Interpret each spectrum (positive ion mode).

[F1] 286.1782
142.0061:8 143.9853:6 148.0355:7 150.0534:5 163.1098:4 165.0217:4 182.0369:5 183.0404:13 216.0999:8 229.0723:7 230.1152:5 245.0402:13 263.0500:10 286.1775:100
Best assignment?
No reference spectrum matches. No formula scored well. Precursor loses C4H8 to 230.1152. Fragments with one fitting formula: 163.1098 C11H15O+. Observed at 280 s.

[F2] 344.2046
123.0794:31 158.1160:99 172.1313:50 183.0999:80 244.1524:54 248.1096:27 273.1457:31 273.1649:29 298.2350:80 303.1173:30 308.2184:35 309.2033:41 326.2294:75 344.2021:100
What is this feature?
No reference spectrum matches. No formula scored well. Fragments with one fitting formula: 172.1313 C9H18NO2+, 158.1160 C8H16NO2+, 123.0794 C8H11O+. Observed at 262 s.

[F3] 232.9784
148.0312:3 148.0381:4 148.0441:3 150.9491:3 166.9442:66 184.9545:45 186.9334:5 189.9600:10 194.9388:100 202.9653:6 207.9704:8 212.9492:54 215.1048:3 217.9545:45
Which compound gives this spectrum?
Likely inorganic or metal-containing ion. Estimated probability 0.80. Observed at 276 s.

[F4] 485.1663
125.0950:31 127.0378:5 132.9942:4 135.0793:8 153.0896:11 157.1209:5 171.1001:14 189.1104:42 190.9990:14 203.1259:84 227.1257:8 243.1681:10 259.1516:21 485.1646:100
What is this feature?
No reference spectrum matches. Candidate ion formulas, none certain: C20H29N4O8S+ (100% of fragment height). Fragments with one fitting formula: 171.1001 C9H15O3+, 157.1209 C9H17O2+, 153.0896 C9H13O2+, 135.0793 C9H11O+, 127.0378 C6H7O3+, 125.0950 C8H13O+. Observed at 256 s.

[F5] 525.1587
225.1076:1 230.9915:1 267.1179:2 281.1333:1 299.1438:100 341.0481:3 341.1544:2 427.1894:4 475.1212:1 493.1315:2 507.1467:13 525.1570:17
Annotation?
Ion C19H34NaO13S+, likely [M+Na]+ of C19H34O13S; structure open. This ion alone may not settle the call. Estimated probability 0.77. Observed at 258 s.
Assigned peaks: 299.1438: C13H24NaO6+; 427.1894: C19H32NaO9+ (H2O4S lost); 507.1467: C19H32NaO12S+ (H2O lost); 525.1570: C19H34NaO13S+ (precursor)

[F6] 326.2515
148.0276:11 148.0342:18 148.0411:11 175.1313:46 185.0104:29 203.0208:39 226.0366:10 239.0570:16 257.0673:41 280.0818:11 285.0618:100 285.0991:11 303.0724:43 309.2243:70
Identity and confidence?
Ion formula C15H36NO6+; adduct and structure open. A better scan would help confirm this. Much of the strong signal is not assigned to this ion. Observed at 277 s.

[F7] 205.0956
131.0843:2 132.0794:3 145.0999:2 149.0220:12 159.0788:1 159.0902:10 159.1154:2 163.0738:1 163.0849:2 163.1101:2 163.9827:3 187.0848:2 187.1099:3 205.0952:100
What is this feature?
Ion C11H13N2O2+, likely [M+H]+ of C11H12N2O2; structure open. Observed at 277 s.

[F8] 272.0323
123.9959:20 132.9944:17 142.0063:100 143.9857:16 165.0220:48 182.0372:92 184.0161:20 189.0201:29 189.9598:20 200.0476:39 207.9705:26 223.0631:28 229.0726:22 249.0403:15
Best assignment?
Probably not a sample metabolite as such: iron adduct ion, FeC10H16O5+. Estimated probability 0.77. Observed at 281 s.

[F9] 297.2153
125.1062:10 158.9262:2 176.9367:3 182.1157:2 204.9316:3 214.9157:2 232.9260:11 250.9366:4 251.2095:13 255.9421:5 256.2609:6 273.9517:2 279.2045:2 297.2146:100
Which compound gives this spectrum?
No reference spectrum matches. No formula scored well. Precursor loses H2O to 279.2045, CH2O2 to 251.2095. Fragments with one fitting formula: 125.1062 C7H13N2+. Observed at 255 s.

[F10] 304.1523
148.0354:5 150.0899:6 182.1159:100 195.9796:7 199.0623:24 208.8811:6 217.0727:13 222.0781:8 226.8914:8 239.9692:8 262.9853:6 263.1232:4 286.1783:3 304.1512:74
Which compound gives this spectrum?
[M+H]+ of C17H21NO4; best candidate, uncertain: Cocaine, COC(=O)C1C(OC(=O)c2ccccc2)CC2CCC1N2C. Estimated probability 0.56. Observed at 269 s.
Assigned peaks: 150.0899: C9H12NO+; 182.1159: C10H16NO2+; 304.1512: C17H22NO4+ (precursor)
Chance of each structure for C17H21NO4 [M+H]+: Cocaine, COC(=O)C1C(OC(=O)c2ccccc2)CC2CCC1N2C, p=56%; CCOC(=O)C1C2CCC(CC1OC(=O)c1ccccc1)N2, p=15%; not listed, p=29%

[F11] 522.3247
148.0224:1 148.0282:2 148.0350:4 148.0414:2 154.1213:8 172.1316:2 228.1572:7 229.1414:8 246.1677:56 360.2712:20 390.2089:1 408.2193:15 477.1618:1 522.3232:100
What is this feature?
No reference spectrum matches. Candidate ion formulas, none certain: C25H48NO10+ (81% of fragment height); C26H52NO5S2+ (87% of fragment height). Top candidate: [M+H]+ of C25H47NO10. Under C25H48NO10+: fragments: 408.2193 C18H34NO9+, 360.2712 C19H38NO5+, 246.1677 C12H24NO4+, 229.1414 C12H21O4+, 228.1572 C12H22NO3+, 154.1213 C9H16NO+. Observed at 287 s.

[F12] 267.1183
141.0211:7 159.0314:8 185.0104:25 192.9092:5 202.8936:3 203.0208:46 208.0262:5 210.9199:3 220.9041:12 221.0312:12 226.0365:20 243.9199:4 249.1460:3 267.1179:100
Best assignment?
Ion formula probably C12H20NaO5+. The call may need more than this one scan. Much of the strong signal is not assigned to this ion. Observed at 276 s.

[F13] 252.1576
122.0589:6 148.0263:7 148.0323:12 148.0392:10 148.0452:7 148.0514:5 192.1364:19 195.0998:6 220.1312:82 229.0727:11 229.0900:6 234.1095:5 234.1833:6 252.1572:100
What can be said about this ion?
Ion C14H22NO3+, likely [M+H]+ of C14H21NO3; structure open. Estimated probability 0.79. Observed at 267 s.
Assigned peaks: 122.0589: C7H8NO+; 192.1364: C12H18NO+ (C2H4O2 lost); 195.0998: C11H15O3+ (C3H7N lost); 220.1312: C13H18NO2+ (CH4O lost); 252.1572: C14H22NO3+ (precursor)

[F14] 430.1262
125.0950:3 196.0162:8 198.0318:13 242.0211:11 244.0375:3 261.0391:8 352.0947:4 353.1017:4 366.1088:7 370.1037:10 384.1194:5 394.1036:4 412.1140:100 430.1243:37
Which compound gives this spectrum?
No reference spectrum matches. No formula scored well. Precursor loses H2O to 412.1140. Observed at 271 s.

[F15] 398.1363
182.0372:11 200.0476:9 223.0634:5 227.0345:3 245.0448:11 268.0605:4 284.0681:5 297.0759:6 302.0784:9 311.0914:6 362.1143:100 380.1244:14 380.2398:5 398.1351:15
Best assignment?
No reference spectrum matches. No formula scored well. Precursor loses H2O to 380.1244, 2 H2O to 362.1143. Observed at 281 s.

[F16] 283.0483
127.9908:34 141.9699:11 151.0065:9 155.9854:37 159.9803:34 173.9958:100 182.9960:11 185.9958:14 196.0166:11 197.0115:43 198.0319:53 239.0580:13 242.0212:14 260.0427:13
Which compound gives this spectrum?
Probably not a sample metabolite as such: iron adduct ion, FeC11H17NO4+. Estimated probability 0.92. Observed at 269 s.

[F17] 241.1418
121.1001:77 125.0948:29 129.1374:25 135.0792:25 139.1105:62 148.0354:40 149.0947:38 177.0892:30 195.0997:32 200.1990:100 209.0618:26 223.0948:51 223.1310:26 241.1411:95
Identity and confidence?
Ion formula C13H21O4+; adduct and structure open. Estimated probability 0.92. Observed at 258 s.
Assigned peaks: 121.1001: C9H13+; 125.0948: C8H13O+; 135.0792: C9H11O+; 139.1105: C9H15O+; 149.0947: C10H13O+ (C3H8O3 lost); 177.0892: C11H13O2+ (C2H8O2 lost); 195.0997: C11H15O3+ (C2H6O lost); 223.1310: C13H19O3+ (H2O lost); 241.1411: C13H21O4+ (precursor)

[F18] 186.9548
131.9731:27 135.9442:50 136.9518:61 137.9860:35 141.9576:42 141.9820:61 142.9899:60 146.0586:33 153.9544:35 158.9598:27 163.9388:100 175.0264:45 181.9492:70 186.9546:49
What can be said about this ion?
Likely inorganic or metal-containing ion. Estimated probability 0.80. Observed at 272 s.

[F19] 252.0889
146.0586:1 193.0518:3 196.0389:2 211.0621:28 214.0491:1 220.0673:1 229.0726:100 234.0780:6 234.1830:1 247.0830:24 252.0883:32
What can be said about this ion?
Likely metal adduct ion. Estimated probability 0.65. Observed at 280 s.

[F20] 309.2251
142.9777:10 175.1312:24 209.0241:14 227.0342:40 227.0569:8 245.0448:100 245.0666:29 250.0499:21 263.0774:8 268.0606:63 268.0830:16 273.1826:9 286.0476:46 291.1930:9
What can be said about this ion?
Ion formula C15H33O6+; adduct and structure open. A better scan would help confirm this. Much of the strong signal is not assigned to this ion. Observed at 279 s.

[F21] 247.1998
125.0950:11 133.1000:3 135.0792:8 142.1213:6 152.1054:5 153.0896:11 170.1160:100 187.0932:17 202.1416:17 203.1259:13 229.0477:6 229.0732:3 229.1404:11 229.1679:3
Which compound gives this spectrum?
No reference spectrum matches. Candidate ion formulas, none certain: C12H27N2O3+ (48% of fragment height). Precursor loses C2H7N to 202.1416. Fragments with one fitting formula: 142.1213 C8H16NO+. Observed at 285 s.

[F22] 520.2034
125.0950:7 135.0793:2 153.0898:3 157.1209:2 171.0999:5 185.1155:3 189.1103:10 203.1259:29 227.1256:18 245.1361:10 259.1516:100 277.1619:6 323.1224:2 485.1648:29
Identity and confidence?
Ion C19H38NO13S+, likely [M+NH4]+ of C19H34O13S; structure open. Likely class: Glycerolipids. Estimated probability 0.86. Observed at 257 s.
Assigned peaks: 125.0950: C8H13O+; 171.0999: C9H15O3+; 189.1103: C9H17O4+; 203.1259: C10H19O4+; 227.1256: C12H19O4+; 245.1361: C12H21O5+; 259.1516: C13H23O5+; 277.1619: C13H25O6+; 485.1648: C19H33O12S+ (H2O + NH3 lost)
Chance of each structure for C19H34O13S [M+NH4]+: COC(=O)CCCCCCCC(=O)OCC(O)COC1OC(CS(=O)(=O)O)C(O)C(O)C1O (in silico), p=15%; COC(=O)CCCCCCCC(=O)OCC(CO)OC1OC(CS(=O)(=O)O)C(O)C(O)C1O (in silico), p=3%; not listed, p=82%

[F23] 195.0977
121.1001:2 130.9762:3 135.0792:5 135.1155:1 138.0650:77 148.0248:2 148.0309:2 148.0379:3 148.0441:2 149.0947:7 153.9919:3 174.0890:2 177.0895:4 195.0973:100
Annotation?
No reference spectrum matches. Candidate ion formulas, none certain: C7H11N6O+ (27% of fragment height). Fragments with one fitting formula: 138.0650 C6H8N3O+. Observed at 281 s.

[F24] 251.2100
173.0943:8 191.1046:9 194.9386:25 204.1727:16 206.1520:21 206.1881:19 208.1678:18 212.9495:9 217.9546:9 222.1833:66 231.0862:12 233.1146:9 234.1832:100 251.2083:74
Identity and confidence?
Ion formula probably C15H27N2O+. Estimated probability 0.84. Observed at 256 s.
Assigned peaks: 204.1727: C14H22N+ (CH5NO lost); 206.1520: C13H20NO+ (C2H7N lost); 206.1881: C14H24N+ (CH3NO lost); 208.1678: C13H22NO+ (C2H5N lost); 222.1833: C14H24NO+ (CH3N lost); 234.1832: C15H24NO+ (NH3 lost); 251.2083: C15H27N2O+ (precursor)

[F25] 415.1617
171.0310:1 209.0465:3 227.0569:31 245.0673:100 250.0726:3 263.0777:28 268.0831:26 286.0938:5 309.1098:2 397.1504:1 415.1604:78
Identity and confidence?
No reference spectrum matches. Candidate ion formulas, none certain: C21H29NaO5P+ (97% of fragment height). Observed at 270 s.

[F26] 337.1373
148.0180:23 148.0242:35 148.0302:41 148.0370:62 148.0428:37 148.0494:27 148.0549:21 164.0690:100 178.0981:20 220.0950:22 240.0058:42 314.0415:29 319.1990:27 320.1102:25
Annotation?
Ion formula probably C16H21N2O6+. The call may need more than this one scan. Observed at 266 s.

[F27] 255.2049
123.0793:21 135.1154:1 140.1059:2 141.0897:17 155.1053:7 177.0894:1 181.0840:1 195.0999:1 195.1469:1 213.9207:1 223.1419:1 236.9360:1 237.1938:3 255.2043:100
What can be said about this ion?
Ion formula probably C14H27N2O2+. Estimated probability 0.60. Observed at 259 s.
Assigned peaks: 123.0793: C8H11O+; 135.1154: C10H15+; 140.1059: C8H14NO+; 141.0897: C8H13O2+; 155.1053: C9H15O2+; 195.1469: C11H19N2O+ (C3H8O lost); 237.1938: C14H25N2O+ (H2O lost); 255.2043: C14H27N2O2+ (precursor)

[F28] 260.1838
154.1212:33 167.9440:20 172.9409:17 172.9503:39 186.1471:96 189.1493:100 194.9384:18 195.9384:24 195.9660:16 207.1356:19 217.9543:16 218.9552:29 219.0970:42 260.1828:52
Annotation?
Ion formula probably C13H26NO4+. Estimated probability 0.90. Observed at 264 s.
Assigned peaks: 154.1212: C9H16NO+; 186.1471: C10H20NO2+ (C3H6O2 lost); 189.1493: C13H19N+•; 207.1356: C13H19O2+ (2 H2O + NH3 lost); 260.1828: C13H26NO4+ (precursor)

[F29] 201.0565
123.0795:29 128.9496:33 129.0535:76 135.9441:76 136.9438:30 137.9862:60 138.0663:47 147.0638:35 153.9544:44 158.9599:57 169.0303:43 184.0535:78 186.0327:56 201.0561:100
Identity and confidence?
Ion formula probably C9H13O3S+. The call may need more than this one scan. Much of the strong signal is not assigned to this ion. Observed at 265 s.

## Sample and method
Acquired on: Orbitrap Fusion
Preparation in this study: Positive mode LC-MS/MS on an Orbitrap Fusion; MS2 acquisition.
Study design: Interlaboratory comparison of LC-MS profiling of marine dissolved organic matter and algal extracts. Samples include algal extract alone, a marine DOM matrix, and mixtures of algal extract with the matrix at different proportions.
This injection: method: positive mode, MS2, Orbitrap Fusion
Study: DOM Interlab-LCMS 2021 - lab20
MassIVE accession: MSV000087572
